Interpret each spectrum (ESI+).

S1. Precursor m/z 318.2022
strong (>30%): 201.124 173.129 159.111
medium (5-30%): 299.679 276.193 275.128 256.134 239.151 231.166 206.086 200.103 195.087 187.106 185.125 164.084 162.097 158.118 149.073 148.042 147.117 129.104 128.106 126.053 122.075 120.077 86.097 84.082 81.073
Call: Tentative composition C14H28N3O5+. This scan alone may not settle the call. Retention time: 2.2 min.

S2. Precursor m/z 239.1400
strong (>30%): 239.138 [C12H19N2O3+ (precursor)] 221.126 [C12H17N2O2+ loss of H2O]
medium (5-30%): 230.131 222.124 221.086 212.779 205.082 196.098 186.113 [C9H16NO3+ loss of C3H3N] 176.079 175.122 [C11H15N2+ loss of CH2O2 + H2O] 175.034 157.106 144.081 [C10H10N+ loss of C2H9NO3] 129.100 124.039 [C6H6NO2+ loss of C6H13NO] 107.061 [C6H7N2+ loss of C6H12O3] 86.098
weak (<5%): 233.164 173.127 [C8H17N2O2+ loss of C4H2O] 155.067 147.112 [C6H15N2O2+ loss of C6H4O] 145.032 133.077 103.052 87.025 84.078 83.058
Call: Ion C12H19N2O3+, likely [M+H]+ of C12H18N2O3; structure open. This scan alone may not settle the call. Retention time: 2.2 min.

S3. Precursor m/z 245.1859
strong (>30%): 245.184 [C12H25N2O3+ (precursor)] 86.096 [C5H12N+ loss of C7H13NO3]
medium (5-30%): 199.180 [C11H23N2O+ loss of CH2O2] 131.047 129.102 [C6H13N2O+ loss of C6H12O2] 103.053 [C8H7+ loss of C4H18N2O3] 96.044 [C5H6NO+ loss of C7H19NO2] 87.099
weak (<5%): 84.079
Call: [M+H]+ of C12H24N2O3; a weak lead is H-Leu-Ile-OH, CCC(C)C(NC(=O)C(N)CC(C)C)C(=O)O or something close to it. This scan alone may not settle the call. Retention time: 2.2 min.
Ranked candidates for C12H24N2O3 [M+H]+: 24% Leucylleucine, CC(C)CC(N)C(=O)NC(CC(C)C)C(=O)O | 11% H-Leu-Ile-OH, CCC(C)C(NC(=O)C(N)CC(C)C)C(=O)O | 4% H-Ile-Leu-OH, CCC(C)C(N)C(=O)NC(CC(C)C)C(=O)O | 61% something else

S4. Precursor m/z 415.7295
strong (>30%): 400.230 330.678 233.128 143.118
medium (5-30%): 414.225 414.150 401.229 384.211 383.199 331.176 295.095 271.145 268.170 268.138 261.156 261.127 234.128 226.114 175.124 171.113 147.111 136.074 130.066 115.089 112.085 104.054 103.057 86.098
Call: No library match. No formula scored well. Small ions: 147.111 C6H15N2O2+. Retention time: 2.2 min.

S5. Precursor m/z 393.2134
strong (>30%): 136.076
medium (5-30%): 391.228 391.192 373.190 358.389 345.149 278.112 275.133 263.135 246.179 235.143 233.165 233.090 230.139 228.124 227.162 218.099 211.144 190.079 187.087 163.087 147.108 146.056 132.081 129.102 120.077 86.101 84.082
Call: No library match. No formula scored well. Small ions: 136.076 C8H10NO+, 132.081 C9H10N+, 129.102 C6H13N2O+. Retention time: 2.2 min.

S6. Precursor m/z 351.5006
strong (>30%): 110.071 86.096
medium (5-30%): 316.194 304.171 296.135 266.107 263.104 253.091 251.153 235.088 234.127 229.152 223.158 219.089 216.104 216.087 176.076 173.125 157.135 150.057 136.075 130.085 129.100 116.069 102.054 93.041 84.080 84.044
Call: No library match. No formula scored well. Small ions: 102.054 C4H8NO2+, 86.096 C5H12N+, 84.080 C5H10N+, 84.044 C4H6NO+. Retention time: 2.2 min.

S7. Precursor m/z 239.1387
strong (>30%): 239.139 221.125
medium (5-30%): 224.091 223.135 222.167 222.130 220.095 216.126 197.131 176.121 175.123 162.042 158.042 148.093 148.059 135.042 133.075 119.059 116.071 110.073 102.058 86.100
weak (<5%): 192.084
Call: Composition C12H19N2O3+; not identified further. This scan alone may not settle the call. Retention time: 2.2 min.

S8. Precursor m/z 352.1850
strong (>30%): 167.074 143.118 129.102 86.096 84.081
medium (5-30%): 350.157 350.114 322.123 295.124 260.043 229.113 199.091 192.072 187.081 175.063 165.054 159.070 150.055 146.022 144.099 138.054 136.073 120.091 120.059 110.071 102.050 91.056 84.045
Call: Composition C17H26N3O5+; not identified further. This scan alone may not settle the call. Retention time: 2.3 min.

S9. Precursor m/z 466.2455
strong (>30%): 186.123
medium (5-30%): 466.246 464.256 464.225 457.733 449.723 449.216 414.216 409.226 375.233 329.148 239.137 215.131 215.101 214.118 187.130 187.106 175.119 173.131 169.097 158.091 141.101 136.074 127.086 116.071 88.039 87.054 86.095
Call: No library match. No formula scored well. Small ions: 173.131 C13H17+, 158.091 C6H12N3O2+, 127.086 C6H11N2O+, 116.071 C5H10NO2+, 88.039 C3H6NO2+, 87.054 C3H7N2O+, 86.095 C5H12N+. Retention time: 2.3 min.

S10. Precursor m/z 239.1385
strong (>30%): 239.139 [C12H19N2O3+ (precursor)] 221.128 [C12H17N2O2+ loss of H2O]
medium (5-30%): 222.132 175.122 [C11H15N2+ loss of CH2O2 + H2O] 119.060 [C7H7N2+ loss of C5H12O3] 116.071 [C5H10NO2+ loss of C7H9NO]
weak (<5%): 211.146 133.077
Call: Ion C12H19N2O3+, likely [M+H]+ of C12H18N2O3; structure open. Retention time: 2.3 min.

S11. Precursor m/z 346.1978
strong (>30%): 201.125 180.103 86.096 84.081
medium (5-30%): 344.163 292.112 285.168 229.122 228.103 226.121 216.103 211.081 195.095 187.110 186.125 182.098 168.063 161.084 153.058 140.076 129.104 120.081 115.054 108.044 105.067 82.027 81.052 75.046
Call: Composition C15H28N3O6+; not identified further. This scan alone may not settle the call. Retention time: 2.3 min.

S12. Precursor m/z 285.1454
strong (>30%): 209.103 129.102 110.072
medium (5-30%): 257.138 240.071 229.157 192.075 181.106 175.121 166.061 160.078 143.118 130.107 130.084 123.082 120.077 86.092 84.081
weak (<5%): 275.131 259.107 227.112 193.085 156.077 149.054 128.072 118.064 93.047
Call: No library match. No formula scored well. Small ions: 143.118 C7H15N2O+, 129.102 C6H13N2O+, 84.081 C5H10N+. Retention time: 2.3 min.

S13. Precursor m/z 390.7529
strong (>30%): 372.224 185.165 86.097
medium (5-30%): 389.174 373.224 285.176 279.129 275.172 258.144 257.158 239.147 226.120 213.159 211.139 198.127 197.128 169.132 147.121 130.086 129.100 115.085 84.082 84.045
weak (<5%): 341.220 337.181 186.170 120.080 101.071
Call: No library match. No formula scored well. Small ions: 86.097 C5H12N+, 84.045 C4H6NO+. Retention time: 2.3 min.

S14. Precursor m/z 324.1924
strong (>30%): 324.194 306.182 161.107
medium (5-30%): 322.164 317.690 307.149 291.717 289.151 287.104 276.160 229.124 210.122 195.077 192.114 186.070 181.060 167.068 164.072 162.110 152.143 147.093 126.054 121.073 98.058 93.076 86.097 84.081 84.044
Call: Tentative composition C16H26N3O4+. This scan alone may not settle the call. Retention time: 2.3 min.

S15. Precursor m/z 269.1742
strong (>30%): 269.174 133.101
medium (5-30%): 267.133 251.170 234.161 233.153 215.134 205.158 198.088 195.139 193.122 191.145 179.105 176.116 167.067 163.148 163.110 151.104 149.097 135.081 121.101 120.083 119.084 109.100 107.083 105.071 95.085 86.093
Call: Composition C15H25O4+; not identified further. Retention time: 2.3 min.

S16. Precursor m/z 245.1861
strong (>30%): 86.096 [C5H12N+ loss of C7H13NO3]
medium (5-30%): 245.184 [C12H25N2O3+ (precursor)] 242.146 237.150 233.075 231.072 227.075 226.134 223.123 209.125 203.129 201.099 200.201 199.183 184.095 172.079 156.076 153.068 138.055 134.058 132.107 130.089 128.074 124.114 115.051 [C4H7N2O2+ loss of C8H18O] 114.058 113.094 104.056
Call: Tentative composition C12H25N2O3+. Retention time: 2.3 min.
Ranked candidates for C12H24N2O3 [M+H]+: 12% Leucylleucine, CC(C)CC(N)C(=O)NC(CC(C)C)C(=O)O | 7% H-Leu-Ile-OH, CCC(C)C(NC(=O)C(N)CC(C)C)C(=O)O | 81% something else

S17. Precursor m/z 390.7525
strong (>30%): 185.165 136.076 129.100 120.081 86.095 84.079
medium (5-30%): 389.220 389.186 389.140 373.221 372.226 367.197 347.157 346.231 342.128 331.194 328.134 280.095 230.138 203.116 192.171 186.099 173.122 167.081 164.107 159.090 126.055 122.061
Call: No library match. No formula scored well. Small ions: 164.107 C10H14NO+, 136.076 C8H10NO+, 126.055 C6H8NO2+, 120.081 C8H10N+, 86.095 C5H12N+. Retention time: 2.4 min.

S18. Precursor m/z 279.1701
strong (>30%): 120.080 [C8H10N+ loss of C7H13NO3]
medium (5-30%): 279.171 [C15H23N2O3+ (precursor)] 136.075 [C8H10NO+ loss of C7H13NO2] 132.103 121.084 86.096 [C5H12N+ loss of C10H11NO3]
weak (<5%): 233.165 [C14H21N2O+ loss of CH2O2] 110.072 84.045 [C4H6NO+ loss of C11H17NO2]
Call: [M+H]+ of C15H22N2O3; a weak lead is H-Phe-Leu-OH, CC(C)CC(NC(=O)C(N)Cc1ccccc1)C(=O)O or something close to it. Retention time: 2.4 min.

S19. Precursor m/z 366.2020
strong (>30%): 364.182 207.110 180.101 [C10H14NO2+ loss of C8H14N2O3] 173.127 [C8H17N2O2+ loss of C10H11NO3] 137.077 136.074 120.081 [C8H10N+] 110.073 86.095
medium (5-30%): 364.159 283.114 [C12H17N3O5+•] 261.076 235.109 232.140 215.139 [C10H19N2O3+ loss of C8H9NO2] 208.117 [C8H18NO5+ loss of C10H10N2] 192.063 174.124 168.093 [C13H12+•] 167.069 [C9H11O3+ loss of C9H17N3O2] 164.070 [C9H10NO2+] 147.120 141.068 130.061 [C4H8N3O2+] 124.039 [C6H6NO2+] 112.084 84.080 [C5H10N+] 83.058
Call: Tentative composition C18H28N3O5+. Retention time: 2.4 min.
Ranked candidates for C18H27N3O5 [M+H]+: 14% Ala-Tyr-Ile, CCC(C)C(NC(=O)C(Cc1ccc(O)cc1)NC(=O)C(C)N)C(=O)O | 8% Tyr-Ala-Ile, CCC(C)C(NC(=O)C(C)NC(=O)C(N)Cc1ccc(O)cc1)C(=O)O | 4% Leu-Ser-Phe, CC(C)CC(N)C(=O)NC(CO)C(=O)NC(Cc1ccccc1)C(=O)O | 74% something else

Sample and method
Species: Homo sapiens
Acquired on: maXis
Study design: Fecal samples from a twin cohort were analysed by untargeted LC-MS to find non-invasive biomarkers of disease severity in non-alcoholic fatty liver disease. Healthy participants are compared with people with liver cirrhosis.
This injection: method: reverse phase C18, ESI positive, maXis II; extract: methanol-water (1:1); material: feces; clinical group: healthy
Dataset: twin study
Keywords: fecal, NAFLD, twins
Accession: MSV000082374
